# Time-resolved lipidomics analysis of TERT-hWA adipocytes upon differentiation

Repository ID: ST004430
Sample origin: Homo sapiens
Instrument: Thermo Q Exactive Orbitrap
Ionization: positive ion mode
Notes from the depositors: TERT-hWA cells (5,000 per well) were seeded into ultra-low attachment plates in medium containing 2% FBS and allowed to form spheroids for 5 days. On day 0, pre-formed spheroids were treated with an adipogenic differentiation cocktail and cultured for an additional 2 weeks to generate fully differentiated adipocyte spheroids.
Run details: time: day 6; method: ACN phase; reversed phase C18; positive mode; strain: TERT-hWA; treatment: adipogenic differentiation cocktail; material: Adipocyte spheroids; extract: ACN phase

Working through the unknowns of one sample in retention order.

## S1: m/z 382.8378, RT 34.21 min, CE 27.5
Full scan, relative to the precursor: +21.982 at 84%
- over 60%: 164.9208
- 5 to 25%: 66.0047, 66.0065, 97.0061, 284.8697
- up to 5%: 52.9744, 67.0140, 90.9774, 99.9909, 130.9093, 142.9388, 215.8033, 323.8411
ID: Reads as inorganic or metal-containing ion.

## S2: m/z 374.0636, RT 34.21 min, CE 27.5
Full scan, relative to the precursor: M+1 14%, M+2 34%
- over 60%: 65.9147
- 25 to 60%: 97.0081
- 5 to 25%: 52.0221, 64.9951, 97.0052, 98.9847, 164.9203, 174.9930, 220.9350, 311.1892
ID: Reads as inorganic or metal-containing ion.

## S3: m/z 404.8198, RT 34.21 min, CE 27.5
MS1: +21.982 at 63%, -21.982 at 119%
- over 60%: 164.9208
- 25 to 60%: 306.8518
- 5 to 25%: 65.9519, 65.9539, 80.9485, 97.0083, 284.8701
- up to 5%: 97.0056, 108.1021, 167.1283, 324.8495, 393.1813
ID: Reads as inorganic or metal-containing ion.

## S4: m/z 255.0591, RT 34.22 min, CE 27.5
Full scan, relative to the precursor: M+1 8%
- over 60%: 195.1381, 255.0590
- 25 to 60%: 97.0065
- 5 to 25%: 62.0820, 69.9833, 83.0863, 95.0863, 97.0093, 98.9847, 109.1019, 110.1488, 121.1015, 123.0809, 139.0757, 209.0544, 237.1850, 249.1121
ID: Precursor loses CH2O2 to 209.0544.

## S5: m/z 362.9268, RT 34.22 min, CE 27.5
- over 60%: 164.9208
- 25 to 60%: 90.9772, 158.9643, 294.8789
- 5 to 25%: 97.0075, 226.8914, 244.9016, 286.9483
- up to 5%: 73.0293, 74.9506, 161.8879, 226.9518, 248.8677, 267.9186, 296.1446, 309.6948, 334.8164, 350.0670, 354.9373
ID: Reads as inorganic or metal-containing ion. The spectrum may be mixed.

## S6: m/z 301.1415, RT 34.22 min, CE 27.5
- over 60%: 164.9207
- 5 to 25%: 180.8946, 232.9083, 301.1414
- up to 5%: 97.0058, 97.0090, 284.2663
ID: Ion formula C16H22NaO4+; adduct and structure open. Another ion of the same compound would help confirm this. Much of the strong signal is not assigned to this ion. The spectrum may be mixed.

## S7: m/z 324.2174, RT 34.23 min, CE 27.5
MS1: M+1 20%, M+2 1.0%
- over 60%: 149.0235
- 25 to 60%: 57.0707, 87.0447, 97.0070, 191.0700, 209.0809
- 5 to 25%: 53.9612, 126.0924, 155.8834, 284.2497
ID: C18H30NO4+; most likely C18H26O4 as [M+NH4]+. No structure assigned. Likely class: Benzene and substituted derivatives.
Possible structures for C18H26O4 [M+NH4]+ (probability): 0.16 2-O-heptyl 1-O-propyl benzene-1,2-dicarboxylate, CCCCCCCOC(=O)c1ccccc1C(=O)OCCC; 0.06 CCCOC(=O)c1ccccc1C(=O)OC(C(C)C)C(C)C; 0.05 4-O-heptyl 1-O-propyl benzene-1,4-dicarboxylate, CCCCCCCOC(=O)c1ccc(C(=O)OCCC)cc1; 0.03 3-O-heptyl 1-O-propyl benzene-1,3-dicarboxylate, CCCCCCCOC(=O)c1cccc(C(=O)OCCC)c1; 0.70 other
Annotated peaks: m/z 57.0707 C4H9+; m/z 87.0447 C4H7O2+; m/z 149.0235 C8H5O3+; m/z 209.0809 C11H13O4+

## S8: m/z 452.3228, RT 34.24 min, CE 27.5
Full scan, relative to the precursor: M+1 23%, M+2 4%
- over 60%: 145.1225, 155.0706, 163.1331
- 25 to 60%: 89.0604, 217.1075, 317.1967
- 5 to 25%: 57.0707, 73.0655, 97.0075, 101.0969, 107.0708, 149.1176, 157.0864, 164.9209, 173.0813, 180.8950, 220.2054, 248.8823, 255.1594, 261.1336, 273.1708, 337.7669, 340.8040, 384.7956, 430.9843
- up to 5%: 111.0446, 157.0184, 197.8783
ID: Tentatively Bis[2-(2-butoxyethoxy)ethyl] hexandioate, CCCCOCCOCCOC(=O)CCCCC(=O)OCCOCCOCCCC (C22H42O8, [M+NH4]+).
Possible structures for C22H42O8 [M+NH4]+ (probability): 0.69 Bis[2-(2-butoxyethoxy)ethyl] hexandioate, CCCCOCCOCCOC(=O)CCCCC(=O)OCCOCCOCCCC; 0.31 other
Annotated peaks: m/z 57.0707 C4H9+; m/z 73.0655 C4H9O+; m/z 89.0604 C4H9O2+; m/z 101.0969 C6H13O+; m/z 107.0708 C4H11O3+; m/z 111.0446 C6H7O2+; m/z 145.1225 C8H17O2+; m/z 149.1176 C7H17O3+; m/z 155.0706 C8H11O3+; m/z 157.0864 C8H13O3+; m/z 163.1331 C8H19O3+; m/z 173.0813 C8H13O4+; m/z 217.1075 C10H17O5+

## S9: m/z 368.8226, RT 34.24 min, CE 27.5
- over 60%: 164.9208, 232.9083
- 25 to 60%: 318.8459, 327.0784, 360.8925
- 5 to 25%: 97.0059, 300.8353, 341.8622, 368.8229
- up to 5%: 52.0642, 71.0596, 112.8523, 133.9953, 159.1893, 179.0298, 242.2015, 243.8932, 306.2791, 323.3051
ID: Reads as inorganic or metal-containing ion. The spectrum may be mixed.

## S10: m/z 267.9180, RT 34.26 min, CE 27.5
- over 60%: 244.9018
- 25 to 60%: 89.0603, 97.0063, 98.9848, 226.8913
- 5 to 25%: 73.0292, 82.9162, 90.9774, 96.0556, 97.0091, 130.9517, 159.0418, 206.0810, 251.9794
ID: Reads as inorganic or metal-containing ion. The spectrum may be mixed.

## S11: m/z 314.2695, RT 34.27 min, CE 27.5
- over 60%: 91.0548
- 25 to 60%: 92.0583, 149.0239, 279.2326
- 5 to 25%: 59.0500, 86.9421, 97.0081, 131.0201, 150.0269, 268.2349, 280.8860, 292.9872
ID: Tentatively the lipid FA 18:2;O (C18H32O3, [M+NH4]+). The spectrum may be mixed.
Annotated peaks: m/z 59.0500 C3H7O+; m/z 91.0548 C7H7+; m/z 279.2326 C18H31O2+ (loss of H2O + NH3)

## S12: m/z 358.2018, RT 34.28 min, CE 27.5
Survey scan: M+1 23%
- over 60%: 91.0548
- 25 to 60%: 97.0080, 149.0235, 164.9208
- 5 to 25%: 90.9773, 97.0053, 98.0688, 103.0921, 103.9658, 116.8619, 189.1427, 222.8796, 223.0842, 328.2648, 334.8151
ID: Ion formula probably C21H28NO4+. Much of the strong signal is not assigned to this ion.

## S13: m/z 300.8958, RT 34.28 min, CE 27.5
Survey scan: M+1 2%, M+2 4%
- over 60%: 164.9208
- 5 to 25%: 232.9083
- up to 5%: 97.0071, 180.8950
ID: Reads as inorganic or metal-containing ion.

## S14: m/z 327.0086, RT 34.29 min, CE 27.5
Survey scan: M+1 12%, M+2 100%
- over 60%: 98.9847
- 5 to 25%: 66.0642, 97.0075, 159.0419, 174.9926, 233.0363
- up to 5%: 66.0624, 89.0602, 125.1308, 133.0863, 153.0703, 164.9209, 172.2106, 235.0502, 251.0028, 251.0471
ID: Ion formula probably C9H19Cl3O4P+.

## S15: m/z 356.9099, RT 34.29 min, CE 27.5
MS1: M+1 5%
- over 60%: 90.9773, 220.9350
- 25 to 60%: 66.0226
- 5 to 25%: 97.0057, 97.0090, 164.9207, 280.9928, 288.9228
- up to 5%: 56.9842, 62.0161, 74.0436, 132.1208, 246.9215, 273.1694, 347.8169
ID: Reads as inorganic or metal-containing ion.
